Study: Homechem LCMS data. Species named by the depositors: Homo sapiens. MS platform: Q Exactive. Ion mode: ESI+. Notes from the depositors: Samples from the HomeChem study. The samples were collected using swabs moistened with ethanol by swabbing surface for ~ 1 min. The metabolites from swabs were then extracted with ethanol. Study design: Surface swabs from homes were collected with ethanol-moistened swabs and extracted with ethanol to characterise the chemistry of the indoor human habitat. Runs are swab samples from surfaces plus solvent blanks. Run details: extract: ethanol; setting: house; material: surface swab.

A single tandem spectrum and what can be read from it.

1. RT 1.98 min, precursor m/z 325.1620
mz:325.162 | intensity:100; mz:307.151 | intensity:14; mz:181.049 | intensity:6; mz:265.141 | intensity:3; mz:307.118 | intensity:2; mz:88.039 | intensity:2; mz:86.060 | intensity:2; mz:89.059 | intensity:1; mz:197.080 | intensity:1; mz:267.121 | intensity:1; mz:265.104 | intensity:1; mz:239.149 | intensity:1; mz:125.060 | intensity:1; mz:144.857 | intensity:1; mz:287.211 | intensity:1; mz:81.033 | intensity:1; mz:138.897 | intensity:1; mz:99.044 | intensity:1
Likely formula C15H26O6 ([M+Na]+, ion C15H26NaO6+).
Peak assignments: 325.162 precursor | 307.151 C15H24NaO5+ loss of H2O | 265.141 C13H22NaO4+ loss of C2H4O2 | 265.104 C12H18NaO5+ loss of C3H8O | 239.149 C10H23O6+ loss of C5H3Na | 197.080 C10H13O4+ loss of C5H13NaO2 | 125.060 C7H9O2+ | 99.044 C5H7O2+ | 89.059 C4H9O2+ | 81.033 C5H5O+
